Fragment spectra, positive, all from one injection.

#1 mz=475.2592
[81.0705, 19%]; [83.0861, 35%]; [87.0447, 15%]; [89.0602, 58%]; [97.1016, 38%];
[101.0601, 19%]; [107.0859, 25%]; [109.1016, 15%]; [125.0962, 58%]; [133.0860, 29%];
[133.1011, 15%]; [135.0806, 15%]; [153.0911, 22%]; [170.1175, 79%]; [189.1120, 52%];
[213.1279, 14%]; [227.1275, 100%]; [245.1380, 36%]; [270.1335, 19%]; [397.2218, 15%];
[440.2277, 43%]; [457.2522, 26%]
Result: Low-mass fragments fit 109.1016 C8H13+, 107.0859 C8H11+, 101.0601 C5H9O2+, 97.1016 C7H13+, 89.0602 C4H9O2+, 87.0447 C4H7O2+, 83.0861 C6H11+, 81.0705 C6H9+. Often a marker: 89.0602 (polyethylene glycol unit); isomers are possible. No formula scored well. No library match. Eluted at 232 s.

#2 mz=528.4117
[87.0446, 7%] [C4H7O2+]; [89.0602, 23%] [C4H9O2+]; [99.0809, 4%] [C6H11O+]; [101.0601, 4%]; [101.0965, 6%] [C6H13O+];
[103.0394, 4%] [C4H7O3+]; [115.0756, 10%] [C6H11O2+]; [117.0913, 100%] [C6H13O2+]; [118.0945, 7%]; [131.0703, 4%] [C6H11O3+];
[133.0860, 10%]; [137.1324, 5%] [C10H17+]; [143.1068, 4%]; [143.1180, 13%]; [175.1329, 48%] [C9H19O3+];
[176.1364, 5%]; [233.1746, 18%] [C12H25O4+]; [261.2170, 14%]; [291.2162, 5%]; [365.2542, 4%];
[483.3524, 11%] [C24H51O9+ (loss of C2H7N)]; [484.3564, 4%]
Result: Ion C26H58NO9+, likely [M+NH4]+ of C26H54O9; structure open. A better scan would help confirm this. Eluted at 234 s.
Possible structures for C26H54O9 [M+NH4]+ (probability): CCOCC(C)OCC(C)OCC(C)OCC(C)OCC(C)OCC(C)OCC(C)OCC(C)O, p=17%; CCOC(C)COC(C)COC(C)COC(C)COC(C)COC(C)COC(C)COC(C)CO, p=10%; something else, p=73%

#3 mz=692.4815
[81.0705, 2%]; [83.0497, 2%]; [83.0862, 8%] [C6H11+]; [87.0446, 14%] [C4H7O2+]; [89.0603, 100%] [C4H9O2+];
[90.0635, 4%]; [101.0603, 4%] [C5H9O2+]; [101.0965, 22%] [C6H13O+]; [103.0394, 5%] [C4H7O3+]; [103.0758, 5%] [C5H11O2+];
[107.0708, 2%]; [117.0913, 12%] [C6H13O2+]; [131.0705, 3%]; [131.1066, 4%]; [133.0861, 31%];
[143.1178, 3%]; [145.1223, 29%] [C8H17O2+]; [147.1033, 3%]; [175.0973, 3%]; [177.1122, 11%];
[189.1485, 14%] [C10H21O3+]; [447.3460, 2%]
Result: Ion C32H70NO14+, likely [M+NH4]+ of C32H66O14; structure open. Eluted at 234 s.

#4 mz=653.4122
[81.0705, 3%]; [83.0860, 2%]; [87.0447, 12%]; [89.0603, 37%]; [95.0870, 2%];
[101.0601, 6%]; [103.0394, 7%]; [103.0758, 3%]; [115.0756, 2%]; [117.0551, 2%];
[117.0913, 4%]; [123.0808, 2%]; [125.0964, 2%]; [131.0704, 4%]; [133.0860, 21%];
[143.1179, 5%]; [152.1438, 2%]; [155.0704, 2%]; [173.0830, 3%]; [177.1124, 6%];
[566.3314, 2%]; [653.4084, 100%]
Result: Low-mass fragments fit 152.1438 C10H18N+, 117.0551 C5H9O3+, 103.0758 C5H11O2+, 103.0394 C4H7O3+, 89.0603 C4H9O2+, 87.0447 C4H7O2+, 83.0860 C6H11+, 81.0705 C6H9+. Often a marker: 89.0603 (polyethylene glycol unit); isomers are possible. Ranked ion formulas (unconfirmed): C33H57N4O9+ (score 0.34, explains 97%). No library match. Eluted at 233 s.

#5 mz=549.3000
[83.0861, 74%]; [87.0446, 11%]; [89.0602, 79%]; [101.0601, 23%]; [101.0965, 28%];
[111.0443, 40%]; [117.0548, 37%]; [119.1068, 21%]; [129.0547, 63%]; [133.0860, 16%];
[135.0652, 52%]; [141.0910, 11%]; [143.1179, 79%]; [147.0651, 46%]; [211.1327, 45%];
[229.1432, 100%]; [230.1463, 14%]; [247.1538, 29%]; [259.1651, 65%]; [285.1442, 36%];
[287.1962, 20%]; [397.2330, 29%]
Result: Low-mass fragments fit 119.1068 C6H15O2+, 117.0548 C5H9O3+, 101.0965 C6H13O+, 89.0602 C4H9O2+, 87.0446 C4H7O2+, 83.0861 C6H11+. Often a marker: 89.0602 (polyethylene glycol unit); isomers are possible. Ranked ion formulas (unconfirmed): C29H45N2O6S+ (score 0.35, explains 100%). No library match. Eluted at 234 s.

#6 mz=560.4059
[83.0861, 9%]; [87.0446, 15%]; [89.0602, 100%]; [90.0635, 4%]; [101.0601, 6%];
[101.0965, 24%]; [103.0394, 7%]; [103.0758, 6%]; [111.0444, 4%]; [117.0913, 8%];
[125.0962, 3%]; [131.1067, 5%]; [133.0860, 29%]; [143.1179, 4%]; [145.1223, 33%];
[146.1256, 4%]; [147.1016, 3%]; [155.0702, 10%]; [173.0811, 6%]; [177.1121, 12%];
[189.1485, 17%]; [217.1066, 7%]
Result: Low-mass fragments fit 103.0758 C5H11O2+, 103.0394 C4H7O3+, 101.0965 C6H13O+, 101.0601 C5H9O2+, 89.0602 C4H9O2+, 87.0446 C4H7O2+, 83.0861 C6H11+. Often a marker: 89.0602 (polyethylene glycol unit); isomers are possible. Ranked ion formulas (unconfirmed): C30H59NO6P+ (score 0.40, explains 91%). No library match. Eluted at 230 s.

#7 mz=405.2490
[79.0548, 15%] [C6H7+]; [81.0704, 13%] [C6H9+]; [83.0861, 29%] [C6H11+]; [89.0602, 8%] [C4H9O2+]; [97.1016, 71%] [C7H13+];
[101.0601, 7%] [C5H9O2+]; [107.0859, 25%] [C8H11+]; [125.0962, 100%] [C8H13O+]; [126.0996, 9%]; [143.1067, 14%] [C8H15O2+];
[153.0909, 11%] [C9H13O2+]; [171.1014, 18%] [C9H15O3+]; [189.1120, 78%] [C9H17O4+]; [190.1154, 9%]; [217.1433, 37%] [C11H21O4+ (loss of C9H16O4)];
[227.1275, 42%] [C12H19O4+ (loss of C8H18O4)]; [245.1381, 39%] [C12H21O5+ (loss of C8H16O3)]; [285.2060, 8%] [C16H29O4+ (loss of C4H8O4)]; [369.2270, 22%] [C20H33O6+ (loss of 2 H2O)]; [370.2310, 8%];
[387.2374, 79%] [C20H35O7+ (loss of H2O)]; [388.2412, 22%]
Result: Tentative composition C20H37O8+. Eluted at 232 s.

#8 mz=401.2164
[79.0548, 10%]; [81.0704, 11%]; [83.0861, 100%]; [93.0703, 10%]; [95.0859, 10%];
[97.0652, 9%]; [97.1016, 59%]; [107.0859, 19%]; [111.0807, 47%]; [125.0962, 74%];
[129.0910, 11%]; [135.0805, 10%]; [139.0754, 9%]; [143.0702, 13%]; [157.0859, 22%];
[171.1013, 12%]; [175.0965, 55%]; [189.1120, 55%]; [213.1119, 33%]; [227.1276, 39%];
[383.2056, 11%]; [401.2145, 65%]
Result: Neutral losses: H2O to 383.2056. Ranked ion formulas (unconfirmed): C20H33O8+ (score 0.90, explains 100%). Top candidate: [M+H]+ of C20H32O8. If C20H33O8+: main product ions: 383.2056 C20H31O7+, 227.1276 C12H19O4+, 213.1119 C11H17O4+, 189.1120 C9H17O4+, 175.0965 C8H15O4+, 171.1013 C9H15O3+, 157.0859 C8H13O3+, 143.0702 C7H11O3+, 139.0754 C8H11O2+, 135.0805 C9H11O+, 129.0910 C7H13O2+, 125.0962 C8H13O+, 111.0807 C7H11O+, 107.0859 C8H11+, 97.1016 C7H13+, 97.0652 C6H9O+, 95.0859 C7H11+, 93.0703 C7H9+, 83.0861 C6H11+, 81.0704 C6H9+, 79.0548 C6H7+. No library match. Eluted at 231 s.

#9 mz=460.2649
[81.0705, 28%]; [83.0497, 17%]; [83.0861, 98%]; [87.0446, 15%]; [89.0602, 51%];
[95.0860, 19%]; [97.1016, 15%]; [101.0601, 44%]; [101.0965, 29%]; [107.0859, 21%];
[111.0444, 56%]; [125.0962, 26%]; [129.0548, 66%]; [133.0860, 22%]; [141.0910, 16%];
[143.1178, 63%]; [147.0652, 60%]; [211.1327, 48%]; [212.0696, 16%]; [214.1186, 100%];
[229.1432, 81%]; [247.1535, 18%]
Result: Low-mass fragments fit 107.0859 C8H11+, 101.0965 C6H13O+, 101.0601 C5H9O2+, 97.1016 C7H13+, 95.0860 C7H11+, 89.0602 C4H9O2+, 87.0446 C4H7O2+, 83.0861 C6H11+, 83.0497 C5H7O+, 81.0705 C6H9+. Often a marker: 89.0602 (polyethylene glycol unit); isomers are possible. Ranked ion formulas (unconfirmed): C21H38N3O8+ (score 0.21, explains 100%). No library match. Eluted at 235 s.

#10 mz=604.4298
[81.0705, 3%]; [83.0861, 9%] [C6H11+]; [87.0446, 15%] [C4H7O2+]; [88.0399, 5%]; [89.0603, 100%] [C4H9O2+];
[90.0635, 4%]; [101.0601, 5%] [C5H9O2+]; [101.0965, 20%] [C6H13O+]; [103.0395, 5%] [C4H7O3+]; [103.0758, 5%] [C5H11O2+];
[117.0913, 8%] [C6H13O2+]; [125.0964, 3%]; [131.0704, 4%]; [131.1068, 7%] [C7H15O2+]; [133.0860, 34%];
[145.1223, 35%] [C8H17O2+]; [147.1016, 4%]; [155.0704, 4%] [C8H11O3+]; [177.1122, 12%]; [189.1484, 15%] [C10H21O3+];
[213.1102, 3%]; [227.1267, 4%]
Result: Ion C28H62NO12+, likely [M+NH4]+ of C28H58O12; structure open. A better scan would help confirm this. Eluted at 232 s.

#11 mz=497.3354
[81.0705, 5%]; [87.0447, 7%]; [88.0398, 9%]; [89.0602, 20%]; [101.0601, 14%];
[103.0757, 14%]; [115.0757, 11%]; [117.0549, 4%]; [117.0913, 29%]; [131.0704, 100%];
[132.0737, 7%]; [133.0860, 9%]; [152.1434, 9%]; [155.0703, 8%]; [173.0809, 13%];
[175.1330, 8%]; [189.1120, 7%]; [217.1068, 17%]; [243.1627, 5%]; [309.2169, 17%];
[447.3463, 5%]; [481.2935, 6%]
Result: Low-mass fragments fit 152.1434 C10H18N+, 101.0601 C5H9O2+, 89.0602 C4H9O2+, 88.0398 C3H6NO2+, 87.0447 C4H7O2+. Often a marker: 89.0602 (polyethylene glycol unit); isomers are possible. Ranked ion formulas (unconfirmed): C23H50N2O7P+ (score 0.17, explains 93%). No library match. Eluted at 235 s.

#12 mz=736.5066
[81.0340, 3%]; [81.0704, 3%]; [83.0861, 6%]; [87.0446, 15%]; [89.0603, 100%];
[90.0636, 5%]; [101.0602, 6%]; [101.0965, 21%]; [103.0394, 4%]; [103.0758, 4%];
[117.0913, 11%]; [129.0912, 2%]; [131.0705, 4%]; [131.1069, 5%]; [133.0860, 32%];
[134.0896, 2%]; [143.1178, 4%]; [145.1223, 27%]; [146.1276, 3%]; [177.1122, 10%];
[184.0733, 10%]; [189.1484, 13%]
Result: Low-mass fragments fit 101.0965 C6H13O+, 101.0602 C5H9O2+, 89.0603 C4H9O2+, 87.0446 C4H7O2+, 83.0861 C6H11+. Often a marker: 89.0603 (polyethylene glycol unit); isomers are possible. No formula scored well. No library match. Eluted at 235 s.

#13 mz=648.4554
[83.0861, 8%] [C6H11+]; [87.0446, 14%] [C4H7O2+]; [89.0603, 100%] [C4H9O2+]; [90.0636, 5%]; [101.0602, 5%] [C5H9O2+];
[101.0965, 19%] [C6H13O+]; [103.0394, 4%] [C4H7O3+]; [103.0758, 4%] [C5H11O2+]; [117.0912, 8%] [C6H13O2+]; [125.0963, 3%];
[131.0704, 7%] [C6H11O3+]; [131.1066, 6%] [C7H15O2+]; [133.0860, 31%]; [143.1176, 4%]; [145.1223, 28%] [C8H17O2+];
[146.1257, 3%]; [147.1015, 3%]; [177.1122, 11%]; [189.1126, 3%]; [189.1484, 13%] [C10H21O3+];
[227.1310, 4%]; [447.3470, 3%]
Result: Tentative composition C30H66NO13+. Eluted at 234 s.

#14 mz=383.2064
[81.0705, 46%] [C6H9+]; [83.0861, 96%] [C6H11+]; [89.0602, 76%] [C4H9O2+]; [93.0704, 36%] [C7H9+]; [95.0860, 47%] [C7H11+];
[97.1016, 54%] [C7H13+]; [107.0858, 35%] [C8H11+]; [109.1014, 31%] [C8H13+]; [111.0807, 47%] [C7H11O+]; [115.0756, 33%] [C6H11O2+];
[125.0962, 71%] [C8H13O+]; [133.0860, 30%]; [135.0805, 39%] [C9H11O+]; [137.1324, 29%] [C10H17+]; [143.1196, 35%];
[175.0967, 61%] [C8H15O4+]; [189.1120, 61%] [C9H17O4+ (loss of C11H14O3)]; [213.1114, 79%] [C11H17O4+ (loss of C9H14O3)]; [227.1273, 77%] [C12H19O4+ (loss of C8H12O3)]; [282.2426, 93%];
[285.1304, 76%]; [383.2061, 100%] [C20H31O7+ (precursor)]
Result: Tentative composition C20H31O7+. Another ion of the same compound would help confirm this. Eluted at 230 s.

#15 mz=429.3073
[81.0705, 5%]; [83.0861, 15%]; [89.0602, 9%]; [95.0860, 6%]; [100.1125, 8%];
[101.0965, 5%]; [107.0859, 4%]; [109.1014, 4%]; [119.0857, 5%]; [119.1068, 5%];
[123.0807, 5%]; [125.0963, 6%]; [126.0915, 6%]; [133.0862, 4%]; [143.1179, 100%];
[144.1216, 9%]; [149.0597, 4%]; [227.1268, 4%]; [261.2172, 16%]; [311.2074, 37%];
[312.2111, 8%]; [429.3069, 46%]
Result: Low-mass fragments fit 119.0857 C9H11+, 101.0965 C6H13O+, 100.1125 C6H14N+, 95.0860 C7H11+, 89.0602 C4H9O2+, 83.0861 C6H11+, 81.0705 C6H9+. Ranked ion formulas (unconfirmed): C21H41N4O5+ (score 0.21, explains 91%). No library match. Eluted at 235 s.

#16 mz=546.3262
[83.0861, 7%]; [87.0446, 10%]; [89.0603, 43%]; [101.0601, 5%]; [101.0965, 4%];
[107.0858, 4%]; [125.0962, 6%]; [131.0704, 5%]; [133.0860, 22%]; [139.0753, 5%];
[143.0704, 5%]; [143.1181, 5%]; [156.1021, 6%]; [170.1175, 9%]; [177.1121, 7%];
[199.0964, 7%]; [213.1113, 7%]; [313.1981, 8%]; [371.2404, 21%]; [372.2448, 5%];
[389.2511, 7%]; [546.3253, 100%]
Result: Low-mass fragments fit 107.0858 C8H11+, 101.0965 C6H13O+, 101.0601 C5H9O2+, 89.0603 C4H9O2+, 87.0446 C4H7O2+, 83.0861 C6H11+. Often a marker: 89.0603 (polyethylene glycol unit); isomers are possible. No formula scored well. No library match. Eluted at 233 s.

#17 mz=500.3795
[99.0809, 5%] [C6H11O+]; [101.0965, 4%]; [115.0756, 9%] [C6H11O2+]; [117.0913, 100%] [C6H13O2+]; [118.0946, 7%];
[175.1328, 45%] [C9H19O3+]; [176.1363, 5%]; [233.1746, 15%] [C12H25O4+]; [234.1785, 2%]; [251.1852, 3%];
[291.2166, 4%]; [309.2268, 2%]; [483.3527, 6%] [C24H51O9+ (loss of NH3)]; [484.3558, 2%]
Result: [M+NH4]+ of C24H50O9, probably PPG (8), CC(O)COC(C)COC(C)COC(C)COC(C)COC(C)COC(C)COC(C)CO. Likely class: Organooxygen compounds. Eluted at 234 s.
Possible structures for C24H50O9 [M+NH4]+ (probability): PPG (8), CC(O)COC(C)COC(C)COC(C)COC(C)COC(C)COC(C)COC(C)CO, p=77%; OCCCOCCCOCCCOCCCOCCCOCCCOCCCOCCCO, p=5%; CC(O)COC(C)COC(C)COC(C)COCC(C)OCC(C)OCC(C)OCC(C)O, p=4%; something else, p=14%

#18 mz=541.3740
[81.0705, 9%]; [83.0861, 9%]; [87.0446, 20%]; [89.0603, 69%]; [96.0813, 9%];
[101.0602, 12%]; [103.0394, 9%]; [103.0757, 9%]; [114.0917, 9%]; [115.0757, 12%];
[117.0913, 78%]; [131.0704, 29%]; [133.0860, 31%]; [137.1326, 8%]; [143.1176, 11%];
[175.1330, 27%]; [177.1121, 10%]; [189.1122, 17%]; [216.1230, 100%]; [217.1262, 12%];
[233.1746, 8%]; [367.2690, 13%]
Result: Low-mass fragments fit 137.1326 C10H17+, 103.0394 C4H7O3+, 101.0602 C5H9O2+, 96.0813 C6H10N+, 89.0603 C4H9O2+, 87.0446 C4H7O2+, 83.0861 C6H11+, 81.0705 C6H9+. Often a marker: 89.0603 (polyethylene glycol unit); isomers are possible. No formula scored well. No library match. Eluted at 233 s.

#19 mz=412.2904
[81.0705, 8%] [C6H9+]; [83.0861, 8%] [C6H11+]; [87.0446, 100%] [C4H7O2+]; [88.0479, 6%]; [89.0602, 15%] [C4H9O2+];
[95.0860, 9%] [C7H11+]; [97.1016, 5%] [C7H13+]; [99.0808, 5%] [C6H11O+]; [107.0858, 6%] [C8H11+]; [115.0755, 5%] [C6H11O2+];
[117.0913, 64%] [C6H13O2+]; [118.0945, 5%]; [123.0807, 8%] [C8H11O+]; [125.0963, 8%] [C8H13O+]; [133.0859, 6%];
[137.1325, 5%] [C10H17+]; [143.1066, 8%] [C8H15O2+]; [175.1328, 24%] [C9H19O3+]; [203.1272, 5%] [C10H19O4+]; [233.1744, 7%] [C12H25O4+ (loss of C7H17NO4)];
[240.1711, 7%]; [395.2618, 5%]
Result: Ion C19H42NO8+, likely [M+NH4]+ of C19H38O8; structure open. Eluted at 234 s.

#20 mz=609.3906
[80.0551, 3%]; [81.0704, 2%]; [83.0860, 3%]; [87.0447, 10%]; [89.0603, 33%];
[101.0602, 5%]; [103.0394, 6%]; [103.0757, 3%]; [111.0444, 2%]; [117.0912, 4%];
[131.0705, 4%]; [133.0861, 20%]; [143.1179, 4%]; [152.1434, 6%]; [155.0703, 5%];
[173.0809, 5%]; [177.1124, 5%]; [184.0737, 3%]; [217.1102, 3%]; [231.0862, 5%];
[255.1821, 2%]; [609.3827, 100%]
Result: Low-mass fragments fit 152.1434 C10H18N+, 103.0757 C5H11O2+, 103.0394 C4H7O3+, 101.0602 C5H9O2+, 89.0603 C4H9O2+, 87.0447 C4H7O2+, 83.0860 C6H11+, 81.0704 C6H9+. Often a marker: 89.0603 (polyethylene glycol unit); isomers are possible. No formula scored well. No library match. Eluted at 231 s.

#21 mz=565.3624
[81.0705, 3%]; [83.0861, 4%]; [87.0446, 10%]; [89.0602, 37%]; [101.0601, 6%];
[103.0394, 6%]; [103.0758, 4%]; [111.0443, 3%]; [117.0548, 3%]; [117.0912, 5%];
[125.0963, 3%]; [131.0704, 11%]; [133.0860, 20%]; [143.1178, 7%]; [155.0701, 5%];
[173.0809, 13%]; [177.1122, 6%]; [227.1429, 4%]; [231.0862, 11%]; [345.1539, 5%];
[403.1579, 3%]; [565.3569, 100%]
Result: Low-mass fragments fit 117.0548 C5H9O3+, 103.0758 C5H11O2+, 103.0394 C4H7O3+, 101.0601 C5H9O2+, 89.0602 C4H9O2+, 87.0446 C4H7O2+, 83.0861 C6H11+, 81.0705 C6H9+. Often a marker: 89.0602 (polyethylene glycol unit); isomers are possible. Ranked ion formulas (unconfirmed): C27H54N2O8P+ (score 0.11, explains 100%). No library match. Eluted at 231 s.

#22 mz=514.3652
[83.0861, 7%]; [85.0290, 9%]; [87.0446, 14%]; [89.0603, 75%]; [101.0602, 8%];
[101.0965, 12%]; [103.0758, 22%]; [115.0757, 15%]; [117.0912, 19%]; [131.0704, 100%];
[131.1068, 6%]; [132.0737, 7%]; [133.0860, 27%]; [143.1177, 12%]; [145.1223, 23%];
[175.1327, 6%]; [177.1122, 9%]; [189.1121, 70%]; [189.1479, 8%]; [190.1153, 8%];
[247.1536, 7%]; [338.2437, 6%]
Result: Low-mass fragments fit 103.0758 C5H11O2+, 101.0965 C6H13O+, 101.0602 C5H9O2+, 89.0603 C4H9O2+, 87.0446 C4H7O2+, 85.0290 C4H5O2+, 83.0861 C6H11+. Often a marker: 89.0603 (polyethylene glycol unit); isomers are possible. No formula scored well. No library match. Eluted at 231 s.

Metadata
Listed for the study as a whole: Homo sapiens, environmental samples
Instrument: Orbitrap (Q-Exactive)
Preparation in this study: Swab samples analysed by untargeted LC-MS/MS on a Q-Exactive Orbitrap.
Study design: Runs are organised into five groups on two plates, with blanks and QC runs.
Material: swab
